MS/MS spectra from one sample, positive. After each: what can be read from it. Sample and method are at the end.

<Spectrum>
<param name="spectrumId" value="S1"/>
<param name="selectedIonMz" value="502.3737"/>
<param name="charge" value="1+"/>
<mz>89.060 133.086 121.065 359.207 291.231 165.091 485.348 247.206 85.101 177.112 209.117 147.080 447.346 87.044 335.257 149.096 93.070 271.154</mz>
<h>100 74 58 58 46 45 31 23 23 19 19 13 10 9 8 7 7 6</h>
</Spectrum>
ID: Small ions: 149.096 C10H13O+, 133.086 C6H13O3+, 121.065 C8H9O+, 93.070 C7H9+, 89.060 C4H9O2+, 87.044 C4H7O2+, 85.101 C6H13+. Commonly read as 133.086 (polyethylene glycol unit), 89.060 (polyethylene glycol unit), though other structures fit. RT = 10.7 min

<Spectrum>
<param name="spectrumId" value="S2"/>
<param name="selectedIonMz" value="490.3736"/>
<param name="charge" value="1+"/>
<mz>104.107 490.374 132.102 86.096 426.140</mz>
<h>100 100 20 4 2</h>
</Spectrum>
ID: Small ions: 132.102 C6H14NO2+, 104.107 C5H14NO+. Commonly read as 104.107 (choline), though other structures fit. RT = 10.5 min

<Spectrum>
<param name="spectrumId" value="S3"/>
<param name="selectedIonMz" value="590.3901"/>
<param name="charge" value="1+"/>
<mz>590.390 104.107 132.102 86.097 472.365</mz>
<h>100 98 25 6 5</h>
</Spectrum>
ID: Small ions: 132.102 C6H14NO2+, 104.107 C5H14NO+, 86.097 C5H12N+. Commonly read as 104.107 (choline), though other structures fit. RT = 10.5 min

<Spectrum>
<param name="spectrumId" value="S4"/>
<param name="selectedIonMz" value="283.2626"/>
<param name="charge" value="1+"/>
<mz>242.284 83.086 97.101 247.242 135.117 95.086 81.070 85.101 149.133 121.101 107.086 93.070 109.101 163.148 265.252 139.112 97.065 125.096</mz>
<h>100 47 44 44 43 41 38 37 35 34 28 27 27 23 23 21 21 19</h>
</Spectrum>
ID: Small ions: 139.112 C9H15O+, 125.096 C8H13O+, 109.101 C8H13+, 97.101 C7H13+, 97.065 C6H9O+, 95.086 C7H11+, 85.101 C6H13+, 83.086 C6H11+, 81.070 C6H9+. RT = 10.6 min

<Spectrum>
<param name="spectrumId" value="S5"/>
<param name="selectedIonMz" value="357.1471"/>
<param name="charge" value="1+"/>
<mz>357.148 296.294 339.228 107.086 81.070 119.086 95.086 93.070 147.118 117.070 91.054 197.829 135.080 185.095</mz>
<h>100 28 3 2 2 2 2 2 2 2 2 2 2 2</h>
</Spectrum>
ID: Small ions: 147.118 C11H15+, 119.086 C9H11+, 117.070 C9H9+, 107.086 C8H11+, 95.086 C7H11+, 93.070 C7H9+, 91.054 C7H7+, 81.070 C6H9+. RT = 10.6 min

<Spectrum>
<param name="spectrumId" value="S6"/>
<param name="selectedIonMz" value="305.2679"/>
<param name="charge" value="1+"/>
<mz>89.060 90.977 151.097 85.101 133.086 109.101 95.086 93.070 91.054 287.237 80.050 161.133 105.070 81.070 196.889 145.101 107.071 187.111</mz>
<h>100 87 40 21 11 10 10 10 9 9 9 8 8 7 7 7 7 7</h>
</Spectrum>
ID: Small ions: 133.086 C6H13O3+, 107.071 C4H11O3+, 105.070 C8H9+, 95.086 C7H11+, 93.070 C7H9+, 91.054 C7H7+, 89.060 C4H9O2+, 85.101 C6H13+, 81.070 C6H9+, 80.050 C5H6N+. Commonly read as 89.060 (polyethylene glycol unit), though other structures fit. RT = 10.7 min

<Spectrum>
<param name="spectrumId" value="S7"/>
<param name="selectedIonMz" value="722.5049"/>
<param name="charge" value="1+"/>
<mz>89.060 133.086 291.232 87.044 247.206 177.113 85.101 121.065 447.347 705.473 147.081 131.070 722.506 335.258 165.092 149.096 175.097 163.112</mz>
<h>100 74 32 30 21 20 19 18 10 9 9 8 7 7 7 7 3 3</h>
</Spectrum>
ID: Small ions: 165.092 C10H13O2+, 149.096 C10H13O+, 133.086 C6H13O3+, 131.070 C6H11O3+, 121.065 C8H9O+, 89.060 C4H9O2+, 87.044 C4H7O2+, 85.101 C6H13+. Commonly read as 133.086 (polyethylene glycol unit), 89.060 (polyethylene glycol unit), though other structures fit. RT = 10.6 min

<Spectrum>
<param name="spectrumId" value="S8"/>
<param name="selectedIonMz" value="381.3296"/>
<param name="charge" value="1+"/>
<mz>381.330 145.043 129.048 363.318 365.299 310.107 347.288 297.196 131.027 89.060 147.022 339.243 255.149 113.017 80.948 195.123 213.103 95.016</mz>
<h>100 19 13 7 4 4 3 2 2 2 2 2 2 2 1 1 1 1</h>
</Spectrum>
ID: Small ions: 89.060 C4H9O2+. RT = 10.6 min

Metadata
Source given for the study: environmental samples
Acquired on: Q Exactive
Run details: extract: PPL solid-phase extraction, methanol elution; material: seawater dissolved organic matter; latitude and longitude as deposited: 34.85 N, 121.42 W; method: C18 reverse phase, positive ESI, Q Exactive
Data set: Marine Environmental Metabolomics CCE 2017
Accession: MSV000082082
